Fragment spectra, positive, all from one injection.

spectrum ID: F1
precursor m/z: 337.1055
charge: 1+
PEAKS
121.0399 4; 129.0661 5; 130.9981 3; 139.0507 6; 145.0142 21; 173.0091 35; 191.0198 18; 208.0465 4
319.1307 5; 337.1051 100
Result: Fragments with one fitting formula: 139.0507 C6H7N2O2+, 129.0661 C5H9N2O2+. Tentative formulas, best first: C16H21N2O2S2+, score 0.13. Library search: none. Eluted at 0.6 min.

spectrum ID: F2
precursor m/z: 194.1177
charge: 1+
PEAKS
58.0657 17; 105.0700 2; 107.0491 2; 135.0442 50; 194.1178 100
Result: C11H16NO2+; most likely C11H16NO2 as [M]+. No structure assigned. Eluted at 0.7 min.
Ranked candidates for C11H16NO2 [M]+: (4-carboxyphenyl)methyl-trimethylazanium, C[N+](C)(C)Cc1ccc(C(=O)O)cc1: 0.51 | (3-carboxyphenyl)methyl-trimethylazanium, C[N+](C)(C)Cc1cccc(C(=O)O)c1: 0.06 | something else: 0.43
Annotated peaks: 58.0657 C3H8N+ | 105.0700 C8H9+ | 107.0491 C7H7O+ | 135.0442 C8H7O2+ | 194.1178 C11H16NO2+ precursor

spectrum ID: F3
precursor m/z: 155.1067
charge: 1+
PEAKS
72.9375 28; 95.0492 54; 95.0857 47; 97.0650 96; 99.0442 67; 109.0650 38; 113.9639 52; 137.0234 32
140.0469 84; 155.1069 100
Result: C9H15O2+; most likely C9H14O2 as [M+H]+. No structure assigned. Eluted at 0.8 min.
Annotated peaks: 95.0492 C6H7O+ | 95.0857 C7H11+ | 97.0650 C6H9O+ | 99.0442 C5H7O2+ | 109.0650 C7H9O+ | 155.1069 C9H15O2+ precursor

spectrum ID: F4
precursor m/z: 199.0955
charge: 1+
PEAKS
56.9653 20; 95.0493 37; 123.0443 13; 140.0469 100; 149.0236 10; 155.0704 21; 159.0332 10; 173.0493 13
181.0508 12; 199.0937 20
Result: Fragments with one fitting formula: 155.0704 C8H11O3+, 123.0443 C7H7O2+, 95.0493 C6H7O+. No confident formula. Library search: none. Eluted at 0.8 min.

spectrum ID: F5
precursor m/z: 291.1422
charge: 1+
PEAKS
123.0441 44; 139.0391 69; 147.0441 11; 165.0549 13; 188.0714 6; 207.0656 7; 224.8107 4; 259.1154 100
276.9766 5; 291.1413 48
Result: Neutral losses: CH4O to 259.1154. Fragments with one fitting formula: 123.0441 C7H7O2+. Tentative formulas, best first: C11H24NaO7+, score 0.20. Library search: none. Eluted at 0.9 min.

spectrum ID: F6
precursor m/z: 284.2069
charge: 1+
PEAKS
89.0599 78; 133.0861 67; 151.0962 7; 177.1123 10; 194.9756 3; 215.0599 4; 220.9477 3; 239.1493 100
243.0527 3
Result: Tentatively 3,6,9,12,15-Pentaoxaheptadecan-1-ol, CCOCCOCCOCCOCCOCCO (C12H26O6, [M+NH4]+). Class: Organooxygen compounds. Eluted at 0.9 min.
Ranked candidates for C12H26O6 [M+NH4]+: 3,6,9,12,15-Pentaoxaheptadecan-1-ol, CCOCCOCCOCCOCCOCCO: 0.54 | something else: 0.46
Annotated peaks: 89.0599 C4H9O2+ | 133.0861 C6H13O3+ | 151.0962 C6H15O4+ | 239.1493 C10H23O6+

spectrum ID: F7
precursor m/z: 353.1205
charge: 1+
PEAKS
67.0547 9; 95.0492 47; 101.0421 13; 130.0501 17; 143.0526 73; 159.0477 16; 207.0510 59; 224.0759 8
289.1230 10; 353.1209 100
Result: C13H25N2O5S2+; most likely C13H24N2O5S2 as [M+H]+. No structure assigned. Class: Carboxylic acids and derivatives. Eluted at 0.9 min.
Annotated peaks: 67.0547 C5H7+ | 95.0492 C6H7O+ | 101.0421 C5H9S+ | 130.0501 C5H8NO3+ | 143.0526 C7H11OS+ | 159.0477 C7H11O2S+ | 207.0510 C8H15O2S2+ | 289.1230 C12H21N2O4S+ | 353.1209 C13H25N2O5S2+ precursor

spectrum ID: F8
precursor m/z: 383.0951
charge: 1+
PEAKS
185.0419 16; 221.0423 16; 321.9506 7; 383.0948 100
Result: C15H20NaO10+; most likely C15H20O10 as [M+Na]+. No structure assigned. Eluted at 1.0 min.
Ranked candidates for C15H20O10 [M+Na]+: Benzoic acid + 1O, 2MeO, O-Hex, COc1cc(C(=O)OC2OC(CO)C(O)C(O)C2O)cc(OC)c1O: 0.10 | COc1cc(C(=O)OC2OC(CO)C(O)C(O)C2O)cc(O)c1OC: 0.09 | Glucosyringic acid, COc1cc(C(=O)O)cc(OC)c1OC1OC(CO)C(O)C(O)C1O: 0.09 | COc1cc(C(=O)OC2C(O)C(O)C(O)C(O)C2O)cc(OC)c1O: 0.08 | COc1cc(C(=O)O)c(OC)cc1OC1OC(CO)C(O)C(O)C1O (in silico): 0.03 | something else: 0.61
Annotated peaks: 185.0419 C6H10NaO5+ | 221.0423 C9H10NaO5+ | 383.0948 C15H20NaO10+ precursor

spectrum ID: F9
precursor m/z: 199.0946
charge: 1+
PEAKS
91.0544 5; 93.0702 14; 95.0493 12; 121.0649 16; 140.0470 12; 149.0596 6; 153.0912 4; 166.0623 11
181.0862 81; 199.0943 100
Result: Tentative composition C8H16NaO4+. Another ion of the same compound would help confirm this. Eluted at 1.1 min.

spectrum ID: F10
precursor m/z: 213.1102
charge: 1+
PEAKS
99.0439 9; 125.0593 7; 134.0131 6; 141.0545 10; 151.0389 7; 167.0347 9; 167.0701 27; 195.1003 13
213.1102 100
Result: Tentative composition C9H18NaO4+. The call may need more than this one scan. Eluted at 1.2 min.

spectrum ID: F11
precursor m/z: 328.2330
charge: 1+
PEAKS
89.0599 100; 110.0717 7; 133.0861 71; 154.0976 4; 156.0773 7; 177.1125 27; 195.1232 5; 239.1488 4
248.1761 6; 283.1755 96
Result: Tentatively CCOCCOCCOCCOCCOCCOCCO (C14H30O7, [M+NH4]+). Class: Organooxygen compounds. Eluted at 1.2 min.
Ranked candidates for C14H30O7 [M+NH4]+: CCOCCOCCOCCOCCOCCOCCO: 0.62 | something else: 0.38
Annotated peaks: 89.0599 C4H9O2+ | 133.0861 C6H13O3+ | 177.1125 C8H17O4+ | 195.1232 C8H19O5+ | 239.1488 C10H23O6+ | 283.1755 C12H27O7+

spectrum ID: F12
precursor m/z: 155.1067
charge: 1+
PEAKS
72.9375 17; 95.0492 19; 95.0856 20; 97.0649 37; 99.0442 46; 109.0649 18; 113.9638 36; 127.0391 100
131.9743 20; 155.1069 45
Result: C9H15O2+; most likely C9H14O2 as [M+H]+. No structure assigned. Eluted at 1.4 min.

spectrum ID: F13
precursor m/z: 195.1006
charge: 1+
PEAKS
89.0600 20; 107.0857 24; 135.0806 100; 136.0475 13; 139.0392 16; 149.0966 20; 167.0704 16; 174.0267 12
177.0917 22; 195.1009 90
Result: Neutral losses: C2H4 to 167.0704, C2H4O2 to 135.0806. Fragments with one fitting formula: 149.0966 C10H13O+, 139.0392 C7H7O3+, 135.0806 C9H11O+, 107.0857 C8H11+, 89.0600 C4H9O2+. No confident formula. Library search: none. Eluted at 1.4 min.

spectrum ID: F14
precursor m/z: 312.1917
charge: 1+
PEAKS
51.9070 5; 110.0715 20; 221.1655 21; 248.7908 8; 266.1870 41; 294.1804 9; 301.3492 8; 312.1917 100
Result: C15H26N3O4+; most likely C15H25N3O4 as [M+H]+. No structure assigned. A better scan would help confirm this. Eluted at 1.5 min.
Ranked candidates for C15H25N3O4 [M+H]+: CCCCCC1OC(O)CC1n1cnc(CC(N)C(=O)O)c1: 0.15 | 3-hydroxynonanoyl histidine, CCCCCCC(O)CC(=O)NC(Cc1cnc[nH]1)C(=O)O (in silico): 0.03 | something else: 0.82
Annotated peaks: 110.0715 C5H8N3+ | 221.1655 C13H21N2O+ | 266.1870 C14H24N3O2+ | 312.1917 C15H26N3O4+ precursor

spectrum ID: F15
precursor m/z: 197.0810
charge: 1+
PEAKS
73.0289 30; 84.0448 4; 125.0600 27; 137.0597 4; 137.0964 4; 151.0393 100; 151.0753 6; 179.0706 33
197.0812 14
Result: Tentatively beta-Hydroxypropiovanillone, COc1cc(C(=O)CCO)ccc1O (C10H12O4, [M+H]+). Class: Organooxygen compounds. Eluted at 1.8 min.
Ranked candidates for C10H12O4 [M+H]+: beta-Hydroxypropiovanillone, COc1cc(C(=O)CCO)ccc1O: 0.56 | 3-hydroxy-1-(3-hydroxy-4-methoxyphenyl)propan-1-one, COc1ccc(C(=O)CCO)cc1O: 0.03 | something else: 0.41
Annotated peaks: 73.0289 C3H5O2+ | 125.0600 C7H9O2+ | 151.0393 C8H7O3+ | 151.0753 C9H11O2+ | 179.0706 C10H11O3+ | 197.0812 C10H13O4+ precursor

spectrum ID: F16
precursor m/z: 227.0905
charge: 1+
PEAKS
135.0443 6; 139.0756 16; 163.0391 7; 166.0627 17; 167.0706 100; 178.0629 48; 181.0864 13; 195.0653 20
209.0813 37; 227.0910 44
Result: C11H15O5+; most likely C11H14O5 as [M+H]+. No structure assigned. Eluted at 1.9 min.
Annotated peaks: 135.0443 C8H7O2+ | 139.0756 C8H11O2+ | 163.0391 C9H7O3+ | 166.0627 C9H10O3+• | 167.0706 C9H11O3+ | 178.0629 C10H10O3+• | 181.0864 C10H13O3+ | 195.0653 C10H11O4+ | 209.0813 C11H13O4+ | 227.0910 C11H15O5+ precursor

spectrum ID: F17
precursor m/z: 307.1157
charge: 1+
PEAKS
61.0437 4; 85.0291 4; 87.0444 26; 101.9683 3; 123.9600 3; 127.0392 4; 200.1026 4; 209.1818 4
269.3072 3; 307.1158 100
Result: Tentative composition C14H20NaO6+. A better scan would help confirm this. Eluted at 2.0 min.
Annotated peaks: 85.0291 C4H5O2+ | 87.0444 C4H7O2+ | 127.0392 C6H7O3+ | 307.1158 C14H20NaO6+ precursor

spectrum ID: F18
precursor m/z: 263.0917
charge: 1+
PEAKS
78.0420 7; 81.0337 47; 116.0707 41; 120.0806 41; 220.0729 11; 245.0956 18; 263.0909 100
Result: Fragments with one fitting formula: 120.0806 C8H10N+, 116.0707 C5H10NO2+, 81.0337 C5H5O+. No confident formula. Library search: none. Eluted at 2.1 min.

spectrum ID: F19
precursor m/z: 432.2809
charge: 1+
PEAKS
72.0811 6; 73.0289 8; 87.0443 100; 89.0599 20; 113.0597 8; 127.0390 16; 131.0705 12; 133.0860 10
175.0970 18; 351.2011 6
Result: [M+NH4]+ of C18H38O10, probably Nonaethylene glycol, OCCOCCOCCOCCOCCOCCOCCOCCOCCO. Class: Organooxygen compounds. Eluted at 2.2 min.
Ranked candidates for C18H38O10 [M+NH4]+: Nonaethylene glycol, OCCOCCOCCOCCOCCOCCOCCOCCOCCO: 0.76 | something else: 0.24
Annotated peaks: 73.0289 C3H5O2+ | 87.0443 C4H7O2+ | 89.0599 C4H9O2+ from *CCOCCO | 113.0597 C6H9O2+ | 127.0390 C6H7O3+ | 131.0705 C6H11O3+ | 133.0860 C6H13O3+ from *CCOCCOCCO | 175.0970 C8H15O4+ | 351.2011 C16H31O8+

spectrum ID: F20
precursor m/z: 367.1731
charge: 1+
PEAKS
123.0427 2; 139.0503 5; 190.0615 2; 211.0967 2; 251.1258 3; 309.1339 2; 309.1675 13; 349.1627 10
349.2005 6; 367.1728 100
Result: C17H28NaO7+; most likely C17H28O7 as [M+Na]+. No structure assigned. Eluted at 2.5 min.
Ranked candidates for C17H28O7 [M+Na]+: Monic acid A, CC(=CC(=O)O)CC1OCC(CC2OC2C(C)C(C)O)C(O)C1O: 0.06 | CC(=CC(=O)O)C(O)C1OCC(CC=CC(C)C(C)O)C(O)C1O: 0.05 | something else: 0.89
Annotated peaks: 123.0427 C5H8NaO2+ | 211.0967 C11H15O4+ | 251.1258 C12H20NaO4+ | 309.1675 C15H26NaO5+ | 349.1627 C17H26NaO6+ | 367.1728 C17H28NaO7+ precursor

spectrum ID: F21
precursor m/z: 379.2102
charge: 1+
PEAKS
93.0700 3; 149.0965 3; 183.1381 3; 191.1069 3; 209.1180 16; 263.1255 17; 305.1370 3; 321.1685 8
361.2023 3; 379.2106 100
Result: Tentative composition C19H32NaO6+. A better scan would help confirm this. Eluted at 3.3 min.
Annotated peaks: 93.0700 C7H9+ | 149.0965 C10H13O+ | 183.1381 C11H19O2+ | 191.1069 C12H15O2+ | 209.1180 C12H17O3+ | 263.1255 C13H20NaO4+ | 305.1370 C15H22NaO5+ | 321.1685 C16H26NaO5+ | 379.2106 C19H32NaO6+ precursor

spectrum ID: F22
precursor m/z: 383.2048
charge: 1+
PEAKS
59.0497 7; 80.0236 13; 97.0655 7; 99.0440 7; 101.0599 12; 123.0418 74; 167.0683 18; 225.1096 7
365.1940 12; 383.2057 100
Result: Tentative composition C18H32NaO7+. Another ion of the same compound would help confirm this. Eluted at 3.4 min.
Annotated peaks: 59.0497 C3H7O+ | 97.0655 C6H9O+ | 99.0440 C5H7O2+ | 101.0599 C5H9O2+ | 123.0418 C5H8NaO2+ | 167.0683 C7H12NaO3+ | 225.1096 C10H18NaO4+ | 365.1940 C18H30NaO6+ | 383.2057 C18H32NaO7+ precursor

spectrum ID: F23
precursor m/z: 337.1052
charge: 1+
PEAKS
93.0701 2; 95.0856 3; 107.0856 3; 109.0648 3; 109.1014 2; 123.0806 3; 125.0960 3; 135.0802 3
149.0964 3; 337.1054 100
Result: Tentative composition C18H18NaO5+. Another ion of the same compound would help confirm this. Eluted at 3.6 min.
Annotated peaks: 93.0701 C7H9+ | 95.0856 C7H11+ | 107.0856 C8H11+ | 109.0648 C7H9O+ | 109.1014 C8H13+ | 123.0806 C8H11O+ | 125.0960 C8H13O+ | 135.0802 C9H11O+ | 149.0964 C10H13O+ | 337.1054 C18H18NaO5+ precursor

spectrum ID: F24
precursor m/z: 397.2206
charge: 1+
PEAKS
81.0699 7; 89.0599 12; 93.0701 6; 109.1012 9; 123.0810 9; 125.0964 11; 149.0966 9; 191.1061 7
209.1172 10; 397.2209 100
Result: Tentative composition C19H34NaO7+. Another ion of the same compound would help confirm this. Eluted at 3.7 min.
Annotated peaks: 81.0699 C6H9+ | 89.0599 C4H9O2+ | 93.0701 C7H9+ | 109.1012 C8H13+ | 123.0810 C8H11O+ | 125.0964 C8H13O+ | 149.0966 C10H13O+ | 191.1061 C12H15O2+ | 209.1172 C12H17O3+ | 397.2209 C19H34NaO7+ precursor

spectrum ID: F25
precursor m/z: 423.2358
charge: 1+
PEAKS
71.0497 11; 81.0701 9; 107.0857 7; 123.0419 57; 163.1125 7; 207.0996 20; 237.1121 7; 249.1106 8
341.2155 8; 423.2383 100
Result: Tentative composition C21H36NaO7+. A better scan would help confirm this. Eluted at 3.7 min.
Annotated peaks: 71.0497 C4H7O+ | 81.0701 C6H9+ | 107.0857 C8H11+ | 123.0419 C5H8NaO2+ | 163.1125 C11H15O+ | 207.0996 C10H16NaO3+ | 237.1121 C13H17O4+ | 249.1106 C12H18NaO4+ | 423.2383 C21H36NaO7+ precursor

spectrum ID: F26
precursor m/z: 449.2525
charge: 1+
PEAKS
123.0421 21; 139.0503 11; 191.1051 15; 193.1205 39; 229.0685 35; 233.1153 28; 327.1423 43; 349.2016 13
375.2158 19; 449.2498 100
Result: Tentative composition C23H38NaO7+. A better scan would help confirm this. Eluted at 4.2 min.
Annotated peaks: 123.0421 C5H8NaO2+ | 191.1051 C10H16NaO2+ | 193.1205 C10H18NaO2+ | 229.0685 C8H14NaO6+ | 233.1153 C12H18NaO3+ | 327.1423 C14H24NaO7+ | 349.2016 C20H29O5+ | 375.2158 C20H32NaO5+ | 449.2498 C23H38NaO7+ precursor

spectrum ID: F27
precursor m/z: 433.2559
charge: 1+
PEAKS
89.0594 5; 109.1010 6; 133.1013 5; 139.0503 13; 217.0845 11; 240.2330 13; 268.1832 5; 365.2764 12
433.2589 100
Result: Tentative composition C23H38NaO6+. A better scan would help confirm this. Eluted at 4.3 min.

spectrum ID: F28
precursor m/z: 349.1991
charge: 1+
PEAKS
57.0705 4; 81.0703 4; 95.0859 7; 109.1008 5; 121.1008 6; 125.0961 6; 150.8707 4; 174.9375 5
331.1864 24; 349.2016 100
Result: Fragments with one fitting formula: 125.0961 C8H13O+, 121.1008 C9H13+, 109.1008 C8H13+, 95.0859 C7H11+, 81.0703 C6H9+, 57.0705 C4H9+. No confident formula. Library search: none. Eluted at 4.7 min.

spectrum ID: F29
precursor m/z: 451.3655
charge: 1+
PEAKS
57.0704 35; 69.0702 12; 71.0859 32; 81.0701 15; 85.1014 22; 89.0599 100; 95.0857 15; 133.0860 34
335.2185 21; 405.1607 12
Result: [M+H]+ of C24H50O7; a weak lead is Hexaethylene glycol monododecyl ether, CCCCCCCCCCCCOCCOCCOCCOCCOCCOCCO or something close to it. Class: Organooxygen compounds. Eluted at 5.3 min.
Ranked candidates for C24H50O7 [M+H]+: Hexaethylene glycol monododecyl ether, CCCCCCCCCCCCOCCOCCOCCOCCOCCOCCO: 0.52 | something else: 0.48
Annotated peaks: 57.0704 C4H9+ | 69.0702 C5H9+ | 71.0859 C5H11+ | 81.0701 C6H9+ | 85.1014 C6H13+ | 95.0857 C7H11+

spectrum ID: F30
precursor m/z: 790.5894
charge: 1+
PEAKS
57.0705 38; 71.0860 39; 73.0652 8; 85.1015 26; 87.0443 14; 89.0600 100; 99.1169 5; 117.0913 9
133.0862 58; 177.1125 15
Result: C39H84NO14+; most likely C39H80O14 as [M+NH4]+. No structure assigned. Class: Organooxygen compounds. Eluted at 5.7 min.
Ranked candidates for C39H80O14 [M+NH4]+: CCCCCCCCCCCCCOCCOCCOCCOCCOCCOCCOCCOCCOCCOCCOCCOCCOCCO: 0.26 | CC(C)CCCCCCCCCCOCCOCCOCCOCCOCCOCCOCCOCCOCCOCCOCCOCCOCCO: 0.05 | something else: 0.69
Annotated peaks: 57.0705 C4H9+ | 71.0860 C5H11+ | 73.0652 C4H9O+ | 85.1015 C6H13+ | 87.0443 C4H7O2+ | 89.0600 C4H9O2+ | 99.1169 C7H15+ | 117.0913 C6H13O2+ | 133.0862 C6H13O3+ | 177.1125 C8H17O4+

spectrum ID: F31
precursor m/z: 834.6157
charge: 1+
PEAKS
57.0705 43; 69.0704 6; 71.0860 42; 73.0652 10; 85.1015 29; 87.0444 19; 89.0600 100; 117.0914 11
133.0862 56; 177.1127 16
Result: C41H88NO15+; most likely C41H84O15 as [M+NH4]+. No structure assigned. Class: Organooxygen compounds. Eluted at 5.7 min.
Ranked candidates for C41H84O15 [M+NH4]+: CCCCCCCCCCCCCOCCOCCOCCOCCOCCOCCOCCOCCOCCOCCOCCOCCOCCOCCO: 0.28 | CC(C)CCCCCCCCCCOCCOCCOCCOCCOCCOCCOCCOCCOCCOCCOCCOCCOCCOCCO: 0.06 | something else: 0.66
Annotated peaks: 57.0705 C4H9+ | 69.0704 C5H9+ | 71.0860 C5H11+ | 73.0652 C4H9O+ | 85.1015 C6H13+ | 87.0444 C4H7O2+ | 89.0600 C4H9O2+ | 117.0914 C6H13O2+ | 133.0862 C6H13O3+ | 177.1127 C8H17O4+

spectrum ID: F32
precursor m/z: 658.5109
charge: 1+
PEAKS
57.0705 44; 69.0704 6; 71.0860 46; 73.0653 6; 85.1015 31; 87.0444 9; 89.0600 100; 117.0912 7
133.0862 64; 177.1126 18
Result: [M+NH4]+ of C33H68O11; a weak lead is C13-Alcohol-10-ethoxylate, CCCCCCCCCCCCCOCCOCCOCCOCCOCCOCCOCCOCCOCCOCCO or something close to it. Class: Organooxygen compounds. Eluted at 5.7 min.
Ranked candidates for C33H68O11 [M+NH4]+: C13-Alcohol-10-ethoxylate, CCCCCCCCCCCCCOCCOCCOCCOCCOCCOCCOCCOCCOCCOCCO: 0.38 | CC(C)CCCCCCCCCCOCCOCCOCCOCCOCCOCCOCCOCCOCCOCCO: 0.04 | something else: 0.58
Annotated peaks: 57.0705 C4H9+ | 69.0704 C5H9+ | 71.0860 C5H11+ | 73.0653 C4H9O+ | 85.1015 C6H13+ | 87.0444 C4H7O2+ | 89.0600 C4H9O2+ | 117.0912 C6H13O2+ | 133.0862 C6H13O3+ | 177.1126 C8H17O4+

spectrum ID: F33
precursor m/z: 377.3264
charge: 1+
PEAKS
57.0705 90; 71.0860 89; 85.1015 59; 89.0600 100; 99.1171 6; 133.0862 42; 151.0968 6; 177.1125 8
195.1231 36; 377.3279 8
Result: [M+H]+ of C21H44O5; a weak lead is 2-[2-[2-(2-tridecoxyethoxy)ethoxy]ethoxy]ethanol, CCCCCCCCCCCCCOCCOCCOCCOCCO or something close to it. Class: Organooxygen compounds. Eluted at 5.8 min.
Ranked candidates for C21H44O5 [M+H]+: 2-[2-[2-(2-tridecoxyethoxy)ethoxy]ethoxy]ethanol, CCCCCCCCCCCCCOCCOCCOCCOCCO: 0.58 | something else: 0.42
Annotated peaks: 57.0705 C4H9+ | 71.0860 C5H11+ | 85.1015 C6H13+ | 99.1171 C7H15+ | 151.0968 C6H15O4+ | 195.1231 C8H19O5+ | 377.3279 C21H45O5+ precursor

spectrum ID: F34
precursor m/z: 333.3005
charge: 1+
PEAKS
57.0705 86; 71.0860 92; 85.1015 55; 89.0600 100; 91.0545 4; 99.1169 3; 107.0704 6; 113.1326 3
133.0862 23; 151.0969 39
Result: [M+H]+ of C19H40O4; a weak lead is 2-[2-(2-tridecoxyethoxy)ethoxy]ethanol, CCCCCCCCCCCCCOCCOCCOCCO or something close to it. Class: Organooxygen compounds. Eluted at 5.9 min.
Ranked candidates for C19H40O4 [M+H]+: 2-[2-(2-tridecoxyethoxy)ethoxy]ethanol, CCCCCCCCCCCCCOCCOCCOCCO: 0.64 | 2-[2-[2-(11-methyldodecoxy)ethoxy]ethoxy]ethanol, CC(C)CCCCCCCCCCOCCOCCOCCO: 0.04 | something else: 0.32
Annotated peaks: 57.0705 C4H9+ | 71.0860 C5H11+ | 85.1015 C6H13+ | 107.0704 C4H11O3+ | 151.0969 C6H15O4+

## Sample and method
Species: Homo sapiens
Mass spectrometer: Q Exactive
Extract: ethanol-water (1:1)
Treatment: bacteriophage therapy with antibiotics
Clinical group: Staphylococcus aureus device infection
Method: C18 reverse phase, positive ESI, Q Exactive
Time: day 5
Material: skin swab
Data set: Bacteriophage
Repository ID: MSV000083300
